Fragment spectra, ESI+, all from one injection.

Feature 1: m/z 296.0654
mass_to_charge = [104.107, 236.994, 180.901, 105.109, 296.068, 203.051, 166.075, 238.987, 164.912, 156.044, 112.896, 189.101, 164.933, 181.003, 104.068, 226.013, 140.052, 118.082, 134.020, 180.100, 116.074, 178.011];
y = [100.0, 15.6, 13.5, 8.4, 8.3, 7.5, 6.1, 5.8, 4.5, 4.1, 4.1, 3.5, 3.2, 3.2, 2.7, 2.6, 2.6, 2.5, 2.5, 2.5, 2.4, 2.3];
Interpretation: Mass differences fit C3H9N to 236.994. Fragments with one fitting formula: 104.107 C5H14NO+. Formula: undetermined. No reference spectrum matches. Retention 15 s.

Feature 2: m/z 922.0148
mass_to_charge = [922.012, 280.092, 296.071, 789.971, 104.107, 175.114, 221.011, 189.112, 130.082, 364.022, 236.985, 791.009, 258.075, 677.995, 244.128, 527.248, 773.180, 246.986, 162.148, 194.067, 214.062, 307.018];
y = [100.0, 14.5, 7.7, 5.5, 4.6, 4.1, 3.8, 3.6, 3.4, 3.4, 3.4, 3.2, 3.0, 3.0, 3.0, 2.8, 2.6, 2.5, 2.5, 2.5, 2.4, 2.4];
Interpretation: Mass differences fit C5H8O4 to 789.971. Fragments with one fitting formula: 162.148 C8H20NO2+, 104.107 C5H14NO+. Formula: undetermined. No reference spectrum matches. Retention 42 s.

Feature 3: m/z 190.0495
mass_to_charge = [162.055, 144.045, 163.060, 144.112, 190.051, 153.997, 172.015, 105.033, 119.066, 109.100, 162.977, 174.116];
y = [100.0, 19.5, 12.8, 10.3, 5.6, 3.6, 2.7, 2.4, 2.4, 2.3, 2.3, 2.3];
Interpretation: Likely Kynurenic acid, O=C(O)c1cc(=O)c2ccccc2[nH]1 (C10H7NO3, [M+H]+). Retention 88 s.
Ranked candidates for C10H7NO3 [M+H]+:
Kynurenic acid, O=C(O)c1cc(=O)c2ccccc2[nH]1 77%
8-hydroxy-2-quinolinecarboxylic acid, O=C(O)c1ccc2cccc(O)c2n1 5%
not listed 18%
Assigned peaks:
144.045 C9H6NO+ (CH2O2 lost)
162.055 C9H8NO2+ (CO lost)
190.051 C10H8NO3+ (precursor)

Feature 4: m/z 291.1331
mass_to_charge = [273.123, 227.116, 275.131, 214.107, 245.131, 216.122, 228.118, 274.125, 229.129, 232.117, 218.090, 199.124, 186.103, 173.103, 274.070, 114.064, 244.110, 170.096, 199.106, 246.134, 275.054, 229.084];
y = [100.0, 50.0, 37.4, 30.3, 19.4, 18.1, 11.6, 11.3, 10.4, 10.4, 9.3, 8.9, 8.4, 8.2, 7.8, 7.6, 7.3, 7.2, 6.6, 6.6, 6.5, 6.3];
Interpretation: Ion C15H19N2O4+, likely [M+H]+ of C15H18N2O4; structure open. Retention 142 s.
Assigned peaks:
170.096 C12H12N+
199.106 C9H15N2O3+ (C6H4O lost)
199.124 C13H15N2+ (C2H4O4 lost)
214.107 C10H16NO4+ (C5H3N lost)
227.116 C14H15N2O+ (CH2O2 + H2O lost)
229.084 C14H13O3+ (CH6N2O lost)
273.123 C15H17N2O3+ (H2O lost)

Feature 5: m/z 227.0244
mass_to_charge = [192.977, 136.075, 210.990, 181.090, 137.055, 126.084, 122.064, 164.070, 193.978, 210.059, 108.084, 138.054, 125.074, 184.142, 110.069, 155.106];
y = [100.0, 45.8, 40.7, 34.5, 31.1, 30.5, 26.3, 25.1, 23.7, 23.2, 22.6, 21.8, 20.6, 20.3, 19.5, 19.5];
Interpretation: Likely inorganic or metal-containing ion. This scan alone may not settle the call. Retention 149 s.

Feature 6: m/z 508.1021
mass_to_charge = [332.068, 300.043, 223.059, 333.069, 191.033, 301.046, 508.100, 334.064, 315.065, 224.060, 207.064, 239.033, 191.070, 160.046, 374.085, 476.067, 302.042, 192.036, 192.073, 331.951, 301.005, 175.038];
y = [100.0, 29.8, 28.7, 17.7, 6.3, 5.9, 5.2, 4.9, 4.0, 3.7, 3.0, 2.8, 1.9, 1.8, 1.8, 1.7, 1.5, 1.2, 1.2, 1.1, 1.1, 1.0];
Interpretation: Tentative composition C21H22N3O10S+. Retention 155 s.
Assigned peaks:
191.033 C10H7O4+
332.068 C15H14N3O4S+
508.100 C21H22N3O10S+ (precursor)

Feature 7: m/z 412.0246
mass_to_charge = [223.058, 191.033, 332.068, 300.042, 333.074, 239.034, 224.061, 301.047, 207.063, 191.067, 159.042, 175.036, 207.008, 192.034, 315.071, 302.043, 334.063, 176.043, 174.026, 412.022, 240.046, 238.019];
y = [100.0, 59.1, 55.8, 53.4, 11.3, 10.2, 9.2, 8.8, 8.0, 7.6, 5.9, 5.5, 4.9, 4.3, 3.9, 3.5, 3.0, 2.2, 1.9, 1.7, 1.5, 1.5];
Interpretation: Mass differences fit SO3 to 332.068. Ranked ion formulas (unconfirmed): C15H14N3O7S2+ (score 0.18, explains 97%). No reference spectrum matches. Retention 157 s.

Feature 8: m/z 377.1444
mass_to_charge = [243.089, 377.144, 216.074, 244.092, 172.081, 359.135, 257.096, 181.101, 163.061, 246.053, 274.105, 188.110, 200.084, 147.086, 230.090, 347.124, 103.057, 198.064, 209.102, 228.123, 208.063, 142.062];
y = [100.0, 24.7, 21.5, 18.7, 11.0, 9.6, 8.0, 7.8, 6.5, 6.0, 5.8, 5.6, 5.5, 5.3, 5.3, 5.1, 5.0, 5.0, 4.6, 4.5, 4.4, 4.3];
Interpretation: [M+H]+ of C17H20N4O6; best candidate, uncertain: Riboflavin, Cc1cc2nc3c(=O)[nH]c(=O)nc-3n(CC(O)C(O)C(O)CO)c2cc1C. Likely class: Pteridines and derivatives. Retention 164 s.
Ranked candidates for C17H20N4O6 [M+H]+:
Riboflavin, Cc1cc2nc3c(=O)[nH]c(=O)nc-3n(CC(O)C(O)C(O)CO)c2cc1C 66%
Cc1cc2nc(-c3nnco3)c(=O)n(CC(O)C(O)C(O)CO)c2cc1C 8%
Cc1cc2nc3[nH]c(=O)n(CC(O)C(O)C(O)CO)c(=O)c3nc2cc1C 5%
Cc1cc2nc3c(=O)[nH]c(=O)[nH]c3nc2cc1CCC(O)C(O)C(O)CO 4%
not listed 17%
Assigned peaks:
147.086 C4H11N4O2+
181.101 C14H13+
198.064 C11H8N3O+
228.123 C11H18NO4+
230.090 C12H12N3O2+
243.089 C12H11N4O2+
359.135 C17H19N4O5+ (H2O lost)

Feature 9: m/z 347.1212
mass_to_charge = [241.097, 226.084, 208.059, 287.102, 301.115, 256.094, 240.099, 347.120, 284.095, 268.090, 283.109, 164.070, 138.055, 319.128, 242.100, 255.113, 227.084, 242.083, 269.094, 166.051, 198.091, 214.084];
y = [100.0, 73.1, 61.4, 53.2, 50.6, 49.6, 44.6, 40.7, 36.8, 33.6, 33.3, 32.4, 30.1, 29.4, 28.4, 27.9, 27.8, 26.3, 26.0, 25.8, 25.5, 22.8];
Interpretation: Ion C17H19N2O6+, likely [M+H]+ of C17H18N2O6; structure open. Retention 166 s.
Assigned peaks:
138.055 C7H8NO2+
164.070 C9H10NO2+
166.051 C8H8NO3+
198.091 C13H12NO+
208.059 C10H10NO4+
214.084 C13H12NO2+
226.084 C14H12NO2+
241.097 C14H13N2O2+
255.113 C15H15N2O2+ (C2H4O4 lost)
256.094 C15H14NO3+ (C2H5NO3 lost)
269.094 C15H13N2O3+ (C2H6O3 lost)
283.109 C16H15N2O3+ (CH2O2 + H2O lost)
287.102 C15H15N2O4+ (C2H4O2 lost)
301.115 C16H17N2O4+ (CH2O2 lost)
319.128 C16H19N2O5+ (CO lost)
347.120 C17H19N2O6+ (precursor)

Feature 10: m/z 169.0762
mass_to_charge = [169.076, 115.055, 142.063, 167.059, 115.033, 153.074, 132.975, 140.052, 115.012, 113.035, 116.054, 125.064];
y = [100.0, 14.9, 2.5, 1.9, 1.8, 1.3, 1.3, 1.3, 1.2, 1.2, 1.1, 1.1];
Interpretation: [M+H]+ of C11H8N2; best candidate, uncertain: Norharman, c1ccc2c(c1)[nH]c1cnccc12. Likely class: Indoles and derivatives. This scan alone may not settle the call. Retention 167 s.
Ranked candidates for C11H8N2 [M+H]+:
Norharman, c1ccc2c(c1)[nH]c1cnccc12 55%
5-Carboline, c1ccc2c(c1)[nH]c1ccncc12 4%
not listed 41%
Assigned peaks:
115.055 C9H7+ (C2H2N2 lost)
142.063 C10H8N+ (HCN lost)
169.076 C11H9N2+ (precursor)

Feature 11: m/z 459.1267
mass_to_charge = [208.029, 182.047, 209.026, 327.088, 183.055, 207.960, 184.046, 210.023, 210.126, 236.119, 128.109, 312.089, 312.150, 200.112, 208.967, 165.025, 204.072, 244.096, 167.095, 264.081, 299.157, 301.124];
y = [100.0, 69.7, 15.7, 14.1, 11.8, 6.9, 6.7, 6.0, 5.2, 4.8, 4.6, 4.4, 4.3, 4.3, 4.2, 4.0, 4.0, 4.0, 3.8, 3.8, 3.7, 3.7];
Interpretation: [M+H]+ of C16H22N6O8S; best candidate, uncertain: CSc1nc(NC(=O)NC(C(=O)O)C(C)O)c2ncn(C3OC(CO)C(O)C3O)c2n1. Likely class: Purine nucleosides. Retention 168 s.
Ranked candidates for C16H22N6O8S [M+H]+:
CSc1nc(NC(=O)NC(C(=O)O)C(C)O)c2ncn(C3OC(CO)C(O)C3O)c2n1 68%
not listed 32%
Assigned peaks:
204.072 C5H10N5O4+
312.150 C13H22N5O2S+

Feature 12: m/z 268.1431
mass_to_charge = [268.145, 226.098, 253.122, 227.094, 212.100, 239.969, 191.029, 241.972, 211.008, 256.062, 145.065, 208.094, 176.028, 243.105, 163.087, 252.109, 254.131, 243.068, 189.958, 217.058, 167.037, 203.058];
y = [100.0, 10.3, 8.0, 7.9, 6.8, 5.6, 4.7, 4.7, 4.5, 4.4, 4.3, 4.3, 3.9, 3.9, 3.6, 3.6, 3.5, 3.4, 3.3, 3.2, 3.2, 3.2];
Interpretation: Tentative composition C16H18N3O+. This scan alone may not settle the call. Retention 184 s.

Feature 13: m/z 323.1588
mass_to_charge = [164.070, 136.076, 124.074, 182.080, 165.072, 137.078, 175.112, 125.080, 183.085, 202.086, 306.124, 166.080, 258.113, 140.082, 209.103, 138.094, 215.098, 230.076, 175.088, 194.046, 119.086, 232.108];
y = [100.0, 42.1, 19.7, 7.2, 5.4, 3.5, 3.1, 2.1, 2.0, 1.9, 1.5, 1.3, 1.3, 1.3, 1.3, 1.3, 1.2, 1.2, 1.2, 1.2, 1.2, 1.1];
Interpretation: Tentative composition C16H23N2O5+. Retention 185 s.
Assigned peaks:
124.074 C7H10NO+
136.076 C8H10NO+
164.070 C9H10NO2+
182.080 C9H12NO3+

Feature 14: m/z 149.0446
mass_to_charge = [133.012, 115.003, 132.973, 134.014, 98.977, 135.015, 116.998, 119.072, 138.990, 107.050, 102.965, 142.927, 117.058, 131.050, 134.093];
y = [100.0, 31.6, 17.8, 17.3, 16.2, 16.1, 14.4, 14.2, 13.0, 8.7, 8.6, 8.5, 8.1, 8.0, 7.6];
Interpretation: Tentative composition C4H6N4NaO+. This scan alone may not settle the call. Some main peaks are unassigned, so the spectrum may be mixed. Retention 190 s.

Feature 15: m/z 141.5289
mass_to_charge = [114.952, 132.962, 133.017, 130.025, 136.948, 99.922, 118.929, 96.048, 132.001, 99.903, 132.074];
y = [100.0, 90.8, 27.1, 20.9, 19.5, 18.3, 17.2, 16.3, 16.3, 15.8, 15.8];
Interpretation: Likely inorganic or metal-containing ion. Retention 191 s.

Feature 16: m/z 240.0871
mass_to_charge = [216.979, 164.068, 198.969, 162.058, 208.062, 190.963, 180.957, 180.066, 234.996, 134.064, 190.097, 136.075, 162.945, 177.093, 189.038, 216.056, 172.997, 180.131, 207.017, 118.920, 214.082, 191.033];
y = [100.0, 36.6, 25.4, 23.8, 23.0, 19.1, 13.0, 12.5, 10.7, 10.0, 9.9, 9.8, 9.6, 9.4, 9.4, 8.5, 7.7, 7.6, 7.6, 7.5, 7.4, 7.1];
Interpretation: Mass differences fit CH4O to 208.062, C2H4O2 to 180.066. Formula: undetermined. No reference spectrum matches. Retention 195 s.

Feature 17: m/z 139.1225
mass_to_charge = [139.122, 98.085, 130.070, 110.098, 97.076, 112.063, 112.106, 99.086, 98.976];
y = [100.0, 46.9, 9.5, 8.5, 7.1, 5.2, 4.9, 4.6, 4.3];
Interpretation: Ion C8H15N2+, likely [M+H]+ of C8H14N2; structure open. Retention 197 s.
Ranked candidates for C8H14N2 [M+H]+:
3,4,5,7,8,9-hexahydro-2H-pyrrolo[1,2-a][1,3]diazepine, C1CCN2CCCC2=NC1 9%
N',N'-bis(prop-2-enyl)ethene-1,2-diamine, C=CCN(C=CN)CC=C 5%
1-ethyl-3-prop-2-enyl-2H-imidazole, C=CCN1C=CN(CC)C1 3%
not listed 83%
Assigned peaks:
97.076 C5H9N2+ (C3H6 lost)
139.122 C8H15N2+ (precursor)

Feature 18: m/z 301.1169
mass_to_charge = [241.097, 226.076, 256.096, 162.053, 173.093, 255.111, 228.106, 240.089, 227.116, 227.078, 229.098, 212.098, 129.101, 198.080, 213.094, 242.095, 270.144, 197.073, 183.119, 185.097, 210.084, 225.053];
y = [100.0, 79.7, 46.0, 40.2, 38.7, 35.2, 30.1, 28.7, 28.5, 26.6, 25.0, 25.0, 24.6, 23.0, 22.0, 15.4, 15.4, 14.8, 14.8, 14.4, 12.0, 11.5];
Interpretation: Tentative composition C16H17N2O4+. Retention 199 s.
Assigned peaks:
162.053 C9H8NO2+
185.097 C13H13O+
225.053 C14H9O3+ (C2H8N2O lost)
227.116 C14H15N2O+ (C2H2O3 lost)
229.098 C13H13N2O2+ (C3H4O2 lost)
241.097 C14H13N2O2+ (C2H4O2 lost)
255.111 C15H15N2O2+ (CH2O2 lost)
256.096 C15H14NO3+ (CH3NO lost)

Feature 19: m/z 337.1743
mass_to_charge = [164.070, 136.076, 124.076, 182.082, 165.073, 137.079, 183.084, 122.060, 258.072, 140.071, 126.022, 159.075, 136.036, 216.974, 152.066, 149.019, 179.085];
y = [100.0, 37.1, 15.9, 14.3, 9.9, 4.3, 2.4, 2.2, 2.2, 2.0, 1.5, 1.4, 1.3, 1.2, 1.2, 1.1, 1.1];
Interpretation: Tentative composition C17H25N2O5+. Retention 202 s.
Assigned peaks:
124.076 C7H10NO+
136.076 C8H10NO+
164.070 C9H10NO2+
182.082 C9H12NO3+

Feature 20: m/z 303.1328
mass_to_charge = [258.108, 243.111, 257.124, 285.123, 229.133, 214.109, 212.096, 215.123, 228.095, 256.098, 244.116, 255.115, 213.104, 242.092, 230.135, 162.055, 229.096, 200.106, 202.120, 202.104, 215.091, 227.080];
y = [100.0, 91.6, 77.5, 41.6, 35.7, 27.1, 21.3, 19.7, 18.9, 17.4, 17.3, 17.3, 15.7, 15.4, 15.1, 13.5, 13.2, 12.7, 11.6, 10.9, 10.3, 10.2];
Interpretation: Tentative composition C16H19N2O4+. Retention 204 s.

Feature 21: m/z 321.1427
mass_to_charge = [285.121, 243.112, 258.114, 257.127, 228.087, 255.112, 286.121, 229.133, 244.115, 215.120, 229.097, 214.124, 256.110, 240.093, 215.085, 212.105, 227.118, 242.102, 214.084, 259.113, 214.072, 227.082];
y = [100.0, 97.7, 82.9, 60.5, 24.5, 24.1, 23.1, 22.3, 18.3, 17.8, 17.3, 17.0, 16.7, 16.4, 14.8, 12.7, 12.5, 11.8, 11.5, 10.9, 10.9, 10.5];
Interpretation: Tentative composition C16H21N2O5+. Another ion of the same compound would help confirm this. Retention 204 s.
Assigned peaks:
212.105 C14H14NO+
214.084 C13H12NO2+
214.124 C14H16NO+
227.082 C13H11N2O2+ (C3H10O3 lost)
227.118 C14H15N2O+ (C2H6O4 lost)
228.087 C10H14NO5+ (C6H7N lost)
229.097 C13H13N2O2+ (C3H8O3 lost)
229.133 C14H17N2O+ (C2H4O4 lost)
242.102 C11H16NO5+ (C5H5N lost)
243.112 C14H15N2O2+ (C2H6O3 lost)
255.112 C15H15N2O2+ (CH6O3 lost)
257.127 C15H17N2O2+ (CH2O2 + H2O lost)
258.114 C15H16NO3+ (CH5NO2 lost)
285.121 C16H17N2O3+ (2 H2O lost)

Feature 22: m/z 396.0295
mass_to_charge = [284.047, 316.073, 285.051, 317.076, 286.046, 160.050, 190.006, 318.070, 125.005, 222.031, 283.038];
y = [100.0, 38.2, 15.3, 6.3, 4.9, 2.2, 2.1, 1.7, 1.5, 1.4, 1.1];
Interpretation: Ion C15H14N3O6S2+, likely [M+H]+ of C15H13N3O6S2; structure open. Retention 212 s.
Assigned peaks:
284.047 C14H10N3O2S+
316.073 C15H14N3O3S+ (SO3 lost)

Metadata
Source given for the study: animalia
Instrument: maXis
Preparation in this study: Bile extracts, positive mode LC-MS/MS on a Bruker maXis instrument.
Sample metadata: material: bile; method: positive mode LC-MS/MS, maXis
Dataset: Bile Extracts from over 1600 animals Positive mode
Keywords: Bile Acids, Animals, Bile Salts
Repository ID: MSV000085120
